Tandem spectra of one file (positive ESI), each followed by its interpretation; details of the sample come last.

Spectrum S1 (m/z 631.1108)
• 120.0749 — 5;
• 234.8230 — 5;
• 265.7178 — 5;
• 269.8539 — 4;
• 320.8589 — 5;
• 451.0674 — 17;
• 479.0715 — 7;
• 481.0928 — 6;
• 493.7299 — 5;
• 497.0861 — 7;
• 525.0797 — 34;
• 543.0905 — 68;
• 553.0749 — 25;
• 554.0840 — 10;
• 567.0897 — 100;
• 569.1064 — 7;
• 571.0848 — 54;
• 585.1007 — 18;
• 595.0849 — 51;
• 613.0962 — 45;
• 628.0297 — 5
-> Ranked ion formulas (unconfirmed): C32H23O14+ (81% of fragment height); C20H27N2O21+ (84% of fragment height). The first would be C32H22O14 as [M+H]+. Assuming C32H23O14+: peaks explained: 613.0962 C32H21O13+, 595.0849 C32H19O12+, 585.1007 C31H21O12+, 571.0848 C30H19O12+, 569.1064 C31H21O11+, 567.0897 C31H19O11+, 553.0749 C30H17O11+, 543.0905 C29H19O11+, 525.0797 C29H17O10+, 497.0861 C28H17O9+, 481.0928 C28H17O8+, 451.0674 C23H15O10+. Elutes at 73.6 min.

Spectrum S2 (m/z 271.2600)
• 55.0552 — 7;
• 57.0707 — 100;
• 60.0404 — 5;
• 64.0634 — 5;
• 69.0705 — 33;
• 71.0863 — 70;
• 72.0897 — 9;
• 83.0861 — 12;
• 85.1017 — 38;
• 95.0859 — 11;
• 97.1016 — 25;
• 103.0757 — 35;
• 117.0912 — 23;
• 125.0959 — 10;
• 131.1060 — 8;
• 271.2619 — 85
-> By mass alone: 71.0863 C5H11+, 69.0705 C5H9+, 57.0707 C4H9+. Elutes at 73.6 min.

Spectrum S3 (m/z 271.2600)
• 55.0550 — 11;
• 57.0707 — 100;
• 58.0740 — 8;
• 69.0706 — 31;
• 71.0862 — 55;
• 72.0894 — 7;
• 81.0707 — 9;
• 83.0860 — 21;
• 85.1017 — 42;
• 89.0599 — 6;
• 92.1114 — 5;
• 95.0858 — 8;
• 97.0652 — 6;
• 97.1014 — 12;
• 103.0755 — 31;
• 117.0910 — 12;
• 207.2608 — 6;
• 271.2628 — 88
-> By mass alone: 71.0862 C5H11+, 69.0706 C5H9+, 57.0707 C4H9+, 55.0550 C4H7+. Elutes at 73.7 min.

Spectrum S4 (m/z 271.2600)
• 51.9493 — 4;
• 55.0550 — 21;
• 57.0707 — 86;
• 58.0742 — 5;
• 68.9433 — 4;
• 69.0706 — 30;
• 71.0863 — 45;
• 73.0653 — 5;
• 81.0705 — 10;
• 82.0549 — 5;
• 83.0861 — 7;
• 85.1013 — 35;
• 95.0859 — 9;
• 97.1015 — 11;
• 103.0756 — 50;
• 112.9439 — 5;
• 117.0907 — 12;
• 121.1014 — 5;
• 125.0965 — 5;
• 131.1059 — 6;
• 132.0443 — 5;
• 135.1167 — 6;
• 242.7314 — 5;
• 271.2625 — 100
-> By mass alone: 71.0863 C5H11+, 69.0706 C5H9+, 57.0707 C4H9+, 55.0550 C4H7+. Elutes at 73.7 min.

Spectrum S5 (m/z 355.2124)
• 57.0708 — 8 C4H9+;
• 85.0288 — 4 C4H5O2+;
• 113.0234 — 21 C5H5O3+;
• 141.0906 — 9 C8H13O2+;
• 159.0643 — 15 C7H11O4+;
• 197.1529 — 20 C12H21O2+;
• 207.1008 — 100 C12H15O3+;
• 235.0956 — 54;
• 253.1064 — 13 C13H17O5+;
• 281.1370 — 16 C15H21O5+
-> Ion formula probably C19H31O6+. Estimated probability 0.50. Elutes at 73.7 min.

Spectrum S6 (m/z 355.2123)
• 57.0708 — 7 C4H9+;
• 85.0290 — 10 C4H5O2+;
• 113.0233 — 17 C5H5O3+;
• 141.0906 — 8 C8H13O2+;
• 159.0646 — 10 C7H11O4+;
• 197.1529 — 18 C12H21O2+;
• 207.1009 — 100 C12H15O3+;
• 235.0958 — 43;
• 253.1055 — 11 C13H17O5+;
• 281.1390 — 10 C15H21O5+
-> Ion formula probably C19H31O6+. Estimated probability 0.50. Elutes at 73.7 min.

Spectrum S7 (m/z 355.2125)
• 57.0707 — 6 C4H9+;
• 85.0288 — 10 C4H5O2+;
• 113.0233 — 21 C5H5O3+;
• 141.0906 — 5 C8H13O2+;
• 159.0648 — 11 C7H11O4+;
• 197.1527 — 16 C12H21O2+;
• 207.1009 — 100 C12H15O3+;
• 235.0957 — 45;
• 253.1065 — 11 C13H17O5+;
• 281.1377 — 12 C15H21O5+
-> Ion formula probably C19H31O6+. Estimated probability 0.50. Elutes at 73.7 min.

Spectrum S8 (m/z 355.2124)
• 57.0708 — 4 C4H9+;
• 85.0286 — 5 C4H5O2+;
• 113.0233 — 18 C5H5O3+;
• 159.0651 — 6 C7H11O4+;
• 197.1533 — 20 C12H21O2+;
• 207.1008 — 100 C12H15O3+;
• 235.0955 — 48;
• 253.1068 — 12 C13H17O5+;
• 281.1374 — 14 C15H21O5+
-> Ion formula probably C19H31O6+. Estimated probability 0.50. Elutes at 73.8 min.

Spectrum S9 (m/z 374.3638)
• 57.0707 — 2 C4H9+;
• 74.0605 — 3 C3H8NO+;
• 99.1082 — 2;
• 122.0816 — 7 C4H12NO3+;
• 184.8012 — 2;
• 326.3407 — 29 C21H44NO+;
• 356.0903 — 3;
• 356.3536 — 3 C22H46NO2+;
• 374.3613 — 100 C22H48NO3+ (precursor)
-> Tentatively N,N-bis(2-hydroxyethyl)octadecan-1-amine oxide, CCCCCCCCCCCCCCCCCC[N+]([O-])(CCO)CCO or a related isomer (C22H47NO3, [M+H]+). Estimated probability 0.61. Elutes at 73.9 min.
Ranked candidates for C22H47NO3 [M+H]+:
N,N-bis(2-hydroxyethyl)octadecan-1-amine oxide, CCCCCCCCCCCCCCCCCC[N+]([O-])(CCO)CCO, p=0.61
none of these, p=0.39

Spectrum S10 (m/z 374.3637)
• 99.9662 — 3;
• 122.0813 — 6 C4H12NO3+;
• 326.3410 — 31 C21H44NO+;
• 349.4039 — 3;
• 356.0894 — 4;
• 356.3534 — 3 C22H46NO2+;
• 358.3906 — 3;
• 374.3615 — 100 C22H48NO3+ (precursor)
-> Tentatively N,N-bis(2-hydroxyethyl)octadecan-1-amine oxide, CCCCCCCCCCCCCCCCCC[N+]([O-])(CCO)CCO or a related isomer (C22H47NO3, [M+H]+). Likely class: Organonitrogen compounds. Estimated probability 0.61. Elutes at 73.9 min.
Ranked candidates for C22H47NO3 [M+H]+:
N,N-bis(2-hydroxyethyl)octadecan-1-amine oxide, CCCCCCCCCCCCCCCCCC[N+]([O-])(CCO)CCO, p=0.61
none of these, p=0.39

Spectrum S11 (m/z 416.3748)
• 114.0912 — 7 C6H12NO+;
• 132.1016 — 100 C6H14NO2+;
• 150.1115 — 4 C6H16NO3+;
• 311.2933 — 68 C20H39O2+;
• 416.3724 — 34 C24H50NO4+ (precursor)
-> Tentatively CCCCCCCCCCCCCCCCCC(=O)OCCN(CCO)CCO or a related isomer (C24H49NO4, [M+H]+). Estimated probability 0.64. Elutes at 74.0 min.
Ranked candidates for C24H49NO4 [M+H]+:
CCCCCCCCCCCCCCCCCC(=O)OCCN(CCO)CCO, p=0.64
none of these, p=0.36

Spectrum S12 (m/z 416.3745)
• 88.0761 — 4 C4H10NO+;
• 114.0914 — 7 C6H12NO+;
• 132.1016 — 100 C6H14NO2+;
• 150.1120 — 4 C6H16NO3+;
• 311.2932 — 71 C20H39O2+;
• 416.3723 — 34 C24H50NO4+ (precursor)
-> Tentatively CCCCCCCCCCCCCCCCCC(=O)OCCN(CCO)CCO or a related isomer (C24H49NO4, [M+H]+). Estimated probability 0.64. Elutes at 74.0 min.
Ranked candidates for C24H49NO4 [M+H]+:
CCCCCCCCCCCCCCCCCC(=O)OCCN(CCO)CCO, p=0.64
none of these, p=0.36

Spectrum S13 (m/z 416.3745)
• 114.0913 — 6 C6H12NO+;
• 132.1016 — 100 C6H14NO2+;
• 150.1121 — 4 C6H16NO3+;
• 311.2932 — 71 C20H39O2+;
• 416.3723 — 34 C24H50NO4+ (precursor)
-> Tentatively CCCCCCCCCCCCCCCCCC(=O)OCCN(CCO)CCO or a related isomer (C24H49NO4, [M+H]+). Estimated probability 0.64. Elutes at 74.0 min.
Ranked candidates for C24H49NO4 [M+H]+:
CCCCCCCCCCCCCCCCCC(=O)OCCN(CCO)CCO, p=0.64
none of these, p=0.36

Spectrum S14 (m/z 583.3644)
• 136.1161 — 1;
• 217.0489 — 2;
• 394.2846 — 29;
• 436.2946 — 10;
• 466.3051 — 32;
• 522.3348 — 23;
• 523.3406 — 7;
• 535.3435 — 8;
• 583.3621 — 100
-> Ranked ion formulas (unconfirmed): C35H51O7+ (92% of fragment height). Elutes at 74.1 min.

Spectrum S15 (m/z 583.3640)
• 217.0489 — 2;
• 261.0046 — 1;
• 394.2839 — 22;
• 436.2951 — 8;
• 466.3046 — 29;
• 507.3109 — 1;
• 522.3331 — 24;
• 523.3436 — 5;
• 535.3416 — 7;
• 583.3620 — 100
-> Losses from the precursor: C2H4O2 to 523.3436. Ranked ion formulas (unconfirmed): C35H51O7+ (80% of fragment height). Assuming C35H51O7+: main product ions: 535.3416 C34H47O5+, 523.3436 C33H47O5+, 507.3109 C32H43O5+, 217.0489 C12H9O4+. Elutes at 74.1 min.

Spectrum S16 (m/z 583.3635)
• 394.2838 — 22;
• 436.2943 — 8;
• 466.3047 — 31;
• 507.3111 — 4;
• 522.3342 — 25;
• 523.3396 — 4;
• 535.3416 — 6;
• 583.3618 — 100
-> Ranked ion formulas (unconfirmed): C35H51O7+ (84% of fragment height). Assuming C35H51O7+: main product ions: 535.3416 C34H47O5+, 507.3111 C32H43O5+. Elutes at 74.1 min.

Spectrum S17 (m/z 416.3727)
• 132.1016 — 100 C6H14NO2+;
• 311.2930 — 67 C20H39O2+;
• 416.3722 — 31 C24H50NO4+ (precursor)
-> Tentatively CCCCCCCCCCCCCCCCCC(=O)OCCN(CCO)CCO or a related isomer (C24H49NO4, [M+H]+). Likely class: Fatty Acyls. Estimated probability 0.64. Elutes at 74.1 min.
Ranked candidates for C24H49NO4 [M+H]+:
CCCCCCCCCCCCCCCCCC(=O)OCCN(CCO)CCO, p=0.64
none of these, p=0.36

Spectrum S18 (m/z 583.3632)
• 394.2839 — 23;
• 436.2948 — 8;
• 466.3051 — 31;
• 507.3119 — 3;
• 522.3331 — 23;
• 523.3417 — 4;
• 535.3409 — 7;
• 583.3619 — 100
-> Losses from the precursor: C2H4O2 to 523.3417. Ranked ion formulas (unconfirmed): C35H51O7+ (97% of fragment height). Assuming C35H51O7+: peaks explained: 535.3409 C34H47O5+, 523.3417 C33H47O5+, 507.3119 C32H43O5+. Elutes at 74.2 min.

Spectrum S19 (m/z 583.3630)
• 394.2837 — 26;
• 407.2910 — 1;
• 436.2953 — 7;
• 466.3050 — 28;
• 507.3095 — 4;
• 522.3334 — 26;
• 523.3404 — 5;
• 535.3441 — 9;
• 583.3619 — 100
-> Losses from the precursor: C2H4O2 to 523.3404. Ranked ion formulas (unconfirmed): C35H51O7+ (78% of fragment height); C28H56O10P+ (81% of fragment height). Assuming C35H51O7+: fragment formulas: 535.3441 C34H47O5+, 523.3404 C33H47O5+, 507.3095 C32H43O5+. Elutes at 74.2 min.

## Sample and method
Organism: Streptomyces coelicolor
Instrument: Diones UltiMate 3000
Study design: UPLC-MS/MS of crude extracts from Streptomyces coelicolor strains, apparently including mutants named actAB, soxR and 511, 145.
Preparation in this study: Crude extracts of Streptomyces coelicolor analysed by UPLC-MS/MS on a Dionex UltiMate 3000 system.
Data set: Streptomyces data August 2019
